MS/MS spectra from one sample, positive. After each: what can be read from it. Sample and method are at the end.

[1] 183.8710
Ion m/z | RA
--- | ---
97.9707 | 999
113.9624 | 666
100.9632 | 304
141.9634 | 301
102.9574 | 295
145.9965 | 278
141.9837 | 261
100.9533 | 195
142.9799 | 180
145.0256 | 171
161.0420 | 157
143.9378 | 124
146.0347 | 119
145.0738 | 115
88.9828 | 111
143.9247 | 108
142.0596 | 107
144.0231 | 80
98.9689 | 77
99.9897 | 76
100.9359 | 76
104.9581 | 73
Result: Likely inorganic or metal-containing ion. Eluted at 3.2 min.

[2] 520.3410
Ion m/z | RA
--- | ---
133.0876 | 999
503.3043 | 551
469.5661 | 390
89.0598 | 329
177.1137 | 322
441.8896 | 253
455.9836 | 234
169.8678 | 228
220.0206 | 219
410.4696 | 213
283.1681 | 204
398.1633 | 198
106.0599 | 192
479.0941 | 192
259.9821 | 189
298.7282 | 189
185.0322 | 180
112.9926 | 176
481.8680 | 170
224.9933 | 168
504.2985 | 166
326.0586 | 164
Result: Ion formula probably C26H51NO7P+. Much of the strong signal is not assigned to this ion. Eluted at 3.2 min.

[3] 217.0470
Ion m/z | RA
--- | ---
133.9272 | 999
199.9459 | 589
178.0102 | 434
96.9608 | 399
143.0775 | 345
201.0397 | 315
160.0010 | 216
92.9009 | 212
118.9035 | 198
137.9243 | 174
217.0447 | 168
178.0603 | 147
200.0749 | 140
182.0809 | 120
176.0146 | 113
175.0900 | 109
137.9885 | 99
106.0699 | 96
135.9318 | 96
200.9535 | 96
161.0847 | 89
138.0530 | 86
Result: No confident formula. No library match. Eluted at 3.3 min.

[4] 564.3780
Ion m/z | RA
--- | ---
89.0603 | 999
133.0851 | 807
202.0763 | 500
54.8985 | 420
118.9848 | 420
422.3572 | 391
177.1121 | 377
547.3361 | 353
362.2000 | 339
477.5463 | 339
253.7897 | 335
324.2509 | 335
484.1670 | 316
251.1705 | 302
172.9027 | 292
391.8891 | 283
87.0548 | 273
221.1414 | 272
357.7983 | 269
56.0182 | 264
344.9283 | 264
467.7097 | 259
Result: Small ions: 89.0603 C4H9O2+, 87.0548 C3H7N2O+. Often a marker: 89.0603 (polyethylene glycol unit); isomers are possible. No confident formula. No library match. Eluted at 3.3 min.

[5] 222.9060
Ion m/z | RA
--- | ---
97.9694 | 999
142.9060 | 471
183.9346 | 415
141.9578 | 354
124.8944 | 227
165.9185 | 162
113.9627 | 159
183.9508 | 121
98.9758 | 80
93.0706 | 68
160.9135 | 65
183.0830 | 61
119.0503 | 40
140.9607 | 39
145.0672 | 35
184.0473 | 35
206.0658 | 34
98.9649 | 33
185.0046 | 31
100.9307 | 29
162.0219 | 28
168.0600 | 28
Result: Likely inorganic or metal-containing ion. Eluted at 3.3 min.

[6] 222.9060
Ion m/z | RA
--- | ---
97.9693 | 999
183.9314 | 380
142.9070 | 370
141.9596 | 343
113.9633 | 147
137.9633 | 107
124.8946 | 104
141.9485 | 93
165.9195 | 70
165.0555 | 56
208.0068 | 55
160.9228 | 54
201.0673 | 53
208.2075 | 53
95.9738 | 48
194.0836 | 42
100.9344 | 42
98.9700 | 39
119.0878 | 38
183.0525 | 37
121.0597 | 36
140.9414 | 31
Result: Likely inorganic or metal-containing ion. Eluted at 3.3 min.

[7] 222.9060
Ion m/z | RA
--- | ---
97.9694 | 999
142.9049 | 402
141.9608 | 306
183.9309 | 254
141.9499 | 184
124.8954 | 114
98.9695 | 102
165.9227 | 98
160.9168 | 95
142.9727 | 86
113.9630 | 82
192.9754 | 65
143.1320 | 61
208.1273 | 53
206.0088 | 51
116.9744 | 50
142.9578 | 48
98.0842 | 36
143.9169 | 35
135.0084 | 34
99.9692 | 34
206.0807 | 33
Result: Likely inorganic or metal-containing ion. Eluted at 3.4 min.

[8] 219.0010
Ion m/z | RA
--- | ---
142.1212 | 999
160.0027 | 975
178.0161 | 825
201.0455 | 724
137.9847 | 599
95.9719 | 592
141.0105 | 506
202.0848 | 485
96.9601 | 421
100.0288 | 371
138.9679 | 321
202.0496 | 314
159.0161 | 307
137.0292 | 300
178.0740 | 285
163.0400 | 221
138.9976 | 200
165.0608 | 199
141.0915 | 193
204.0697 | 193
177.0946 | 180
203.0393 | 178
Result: No confident formula. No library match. Eluted at 3.5 min.

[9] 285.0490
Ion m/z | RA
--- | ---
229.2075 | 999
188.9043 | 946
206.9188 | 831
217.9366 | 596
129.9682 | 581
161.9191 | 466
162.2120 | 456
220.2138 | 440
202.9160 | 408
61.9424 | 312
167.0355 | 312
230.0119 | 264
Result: Likely inorganic or metal-containing ion. Eluted at 3.5 min.

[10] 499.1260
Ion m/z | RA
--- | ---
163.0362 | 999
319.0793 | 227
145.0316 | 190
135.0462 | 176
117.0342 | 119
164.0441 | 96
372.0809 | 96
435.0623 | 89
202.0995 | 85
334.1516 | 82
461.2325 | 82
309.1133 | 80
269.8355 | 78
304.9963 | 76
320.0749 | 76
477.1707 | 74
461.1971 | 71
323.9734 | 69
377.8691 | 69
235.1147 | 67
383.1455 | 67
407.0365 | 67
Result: Ion formula probably C25H23O11+. Much of the strong signal is not assigned to this ion. Eluted at 3.5 min.

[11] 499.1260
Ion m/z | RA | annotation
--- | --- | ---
163.0399 | 999 | C9H7O3+
319.0772 | 264 | 
419.1718 | 170 | 
483.1479 | 150 | 
320.0890 | 143 | C16H16O7+•
458.1604 | 135 | 
376.8447 | 128 | 
417.1502 | 120 | 
145.0243 | 106 | 
439.1856 | 102 | 
413.1920 | 101 | 
377.8592 | 92 | 
461.1937 | 92 | 
409.2955 | 90 | 
247.8692 | 89 | 
191.0945 | 88 | 
304.9208 | 83 | 
399.1329 | 83 | 
449.6905 | 83 | 
320.0745 | 83 | 
336.9890 | 75 | 
357.3762 | 75 | 
Result: Ion formula probably C25H23O11+. Eluted at 3.5 min.

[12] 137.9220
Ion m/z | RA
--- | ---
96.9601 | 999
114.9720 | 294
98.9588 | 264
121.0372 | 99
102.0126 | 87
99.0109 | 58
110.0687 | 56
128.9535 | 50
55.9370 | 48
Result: Likely inorganic or metal-containing ion. Eluted at 3.6 min.

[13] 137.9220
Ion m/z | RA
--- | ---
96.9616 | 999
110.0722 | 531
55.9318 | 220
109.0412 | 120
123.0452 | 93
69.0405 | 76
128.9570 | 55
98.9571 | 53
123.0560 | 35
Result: Likely inorganic or metal-containing ion. Eluted at 3.6 min.

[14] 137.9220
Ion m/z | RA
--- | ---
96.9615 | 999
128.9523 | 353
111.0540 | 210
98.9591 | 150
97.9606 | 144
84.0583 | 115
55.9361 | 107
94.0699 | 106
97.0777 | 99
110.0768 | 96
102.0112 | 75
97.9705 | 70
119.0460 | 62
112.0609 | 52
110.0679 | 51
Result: Likely inorganic or metal-containing ion. Eluted at 3.6 min.

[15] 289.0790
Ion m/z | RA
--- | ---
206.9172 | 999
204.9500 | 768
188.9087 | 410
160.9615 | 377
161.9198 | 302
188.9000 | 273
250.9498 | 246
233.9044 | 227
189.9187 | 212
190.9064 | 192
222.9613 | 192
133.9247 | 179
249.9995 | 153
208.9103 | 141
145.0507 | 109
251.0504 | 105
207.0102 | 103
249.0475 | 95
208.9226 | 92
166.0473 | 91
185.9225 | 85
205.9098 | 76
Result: Likely inorganic or metal-containing ion. A better scan would help confirm this. Eluted at 3.6 min.

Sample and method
Mass spectrometer: Xevo TQ MS
Sample metadata: run type: blank
Project: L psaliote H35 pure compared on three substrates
